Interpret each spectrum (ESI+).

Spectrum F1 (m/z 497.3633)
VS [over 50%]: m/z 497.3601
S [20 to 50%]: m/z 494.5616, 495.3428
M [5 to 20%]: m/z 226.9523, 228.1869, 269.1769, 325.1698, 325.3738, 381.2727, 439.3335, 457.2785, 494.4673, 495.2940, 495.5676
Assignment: Not annotated. Elutes at 445 s.

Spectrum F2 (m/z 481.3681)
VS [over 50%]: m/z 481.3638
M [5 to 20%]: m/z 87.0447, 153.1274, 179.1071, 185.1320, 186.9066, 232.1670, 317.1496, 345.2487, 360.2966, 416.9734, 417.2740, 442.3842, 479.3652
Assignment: Ion formula probably C32H49O3+. Another ion of the same compound would help confirm this. Elutes at 446 s.

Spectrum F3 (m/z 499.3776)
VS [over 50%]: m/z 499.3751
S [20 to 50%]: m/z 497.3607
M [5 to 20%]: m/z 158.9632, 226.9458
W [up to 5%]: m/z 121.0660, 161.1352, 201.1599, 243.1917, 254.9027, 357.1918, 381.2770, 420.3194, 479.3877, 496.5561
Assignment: The ion is C32H51O4+. This scan alone may not settle the call. Elutes at 447 s.

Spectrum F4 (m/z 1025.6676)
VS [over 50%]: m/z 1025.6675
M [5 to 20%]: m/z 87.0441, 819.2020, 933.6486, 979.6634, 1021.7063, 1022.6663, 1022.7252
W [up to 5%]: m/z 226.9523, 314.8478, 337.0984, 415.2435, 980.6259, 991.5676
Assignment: Mass differences fit CH2O2 to 979.6634. By mass alone: 87.0441 C4H7O2+. Elutes at 448 s.

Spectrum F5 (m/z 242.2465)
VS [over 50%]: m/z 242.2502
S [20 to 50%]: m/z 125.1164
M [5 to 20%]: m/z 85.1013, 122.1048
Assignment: Ion formula probably C15H32NO+. This scan alone may not settle the call. Elutes at 448 s.

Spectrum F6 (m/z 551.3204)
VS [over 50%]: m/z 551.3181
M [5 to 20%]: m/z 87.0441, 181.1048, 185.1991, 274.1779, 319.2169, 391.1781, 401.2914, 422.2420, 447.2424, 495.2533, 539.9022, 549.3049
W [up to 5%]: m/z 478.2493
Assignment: Ion formula probably C28H48NaO9+. Another ion of the same compound would help confirm this. Elutes at 449 s.

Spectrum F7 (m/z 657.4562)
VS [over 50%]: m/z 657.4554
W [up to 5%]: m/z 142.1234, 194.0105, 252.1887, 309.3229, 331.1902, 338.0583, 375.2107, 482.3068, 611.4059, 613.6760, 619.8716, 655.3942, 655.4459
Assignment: Ion formula probably C34H66NaO10+. Another ion of the same compound would help confirm this. Elutes at 455 s.

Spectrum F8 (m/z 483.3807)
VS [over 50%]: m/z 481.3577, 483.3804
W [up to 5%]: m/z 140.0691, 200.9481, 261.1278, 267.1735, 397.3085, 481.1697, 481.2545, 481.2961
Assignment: Ion formula probably C30H52NaO3+. This scan alone may not settle the call. Elutes at 459 s.

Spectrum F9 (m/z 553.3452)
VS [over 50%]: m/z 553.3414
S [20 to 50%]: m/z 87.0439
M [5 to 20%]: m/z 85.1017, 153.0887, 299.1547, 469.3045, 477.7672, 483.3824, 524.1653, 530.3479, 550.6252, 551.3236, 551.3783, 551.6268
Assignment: By mass alone: 87.0439 C4H7O2+, 85.1017 C6H13+. Elutes at 459 s.

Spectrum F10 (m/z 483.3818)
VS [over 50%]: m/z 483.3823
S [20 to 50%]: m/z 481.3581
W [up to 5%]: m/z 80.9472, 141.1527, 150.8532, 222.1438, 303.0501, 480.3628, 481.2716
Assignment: Ion formula probably C30H52NaO3+. This scan alone may not settle the call. Elutes at 460 s.

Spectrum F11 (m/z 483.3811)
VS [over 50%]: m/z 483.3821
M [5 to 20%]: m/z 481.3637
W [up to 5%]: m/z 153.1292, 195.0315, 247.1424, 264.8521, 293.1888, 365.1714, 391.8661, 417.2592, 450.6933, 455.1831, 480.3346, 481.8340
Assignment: Ion formula probably C30H52NaO3+. Elutes at 461 s.

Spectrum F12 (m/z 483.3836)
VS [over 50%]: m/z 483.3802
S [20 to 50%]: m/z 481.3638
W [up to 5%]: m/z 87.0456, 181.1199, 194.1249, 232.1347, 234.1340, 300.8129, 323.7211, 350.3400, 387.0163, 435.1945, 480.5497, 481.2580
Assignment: Ion formula probably C30H52NaO3+. This scan alone may not settle the call. Elutes at 466 s.

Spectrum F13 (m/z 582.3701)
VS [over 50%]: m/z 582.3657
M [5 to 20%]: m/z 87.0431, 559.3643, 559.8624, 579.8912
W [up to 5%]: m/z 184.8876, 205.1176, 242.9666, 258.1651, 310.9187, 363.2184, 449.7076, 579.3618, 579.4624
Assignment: By mass alone: 87.0431 C4H7O2+. Elutes at 469 s.

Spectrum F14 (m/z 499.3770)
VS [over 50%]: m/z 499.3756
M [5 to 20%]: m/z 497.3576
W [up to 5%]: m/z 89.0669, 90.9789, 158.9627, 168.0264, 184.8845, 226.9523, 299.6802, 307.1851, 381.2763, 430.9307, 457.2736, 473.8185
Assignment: Ion formula probably C30H52NaO4+. This scan alone may not settle the call. Elutes at 471 s.

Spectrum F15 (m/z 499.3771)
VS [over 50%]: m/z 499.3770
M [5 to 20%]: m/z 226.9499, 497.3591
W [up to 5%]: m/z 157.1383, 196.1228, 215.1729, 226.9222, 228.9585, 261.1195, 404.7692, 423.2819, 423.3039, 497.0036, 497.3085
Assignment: Ion formula probably C30H52NaO4+. This scan alone may not settle the call. Elutes at 471 s.

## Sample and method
Sample origin: Homo sapiens
Acquired on: maXis
Preparation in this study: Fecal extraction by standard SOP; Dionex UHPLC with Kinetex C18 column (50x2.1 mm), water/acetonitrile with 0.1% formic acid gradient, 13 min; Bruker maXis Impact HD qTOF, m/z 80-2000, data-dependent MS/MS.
This injection: material: feces
Project: Danone fermentation study
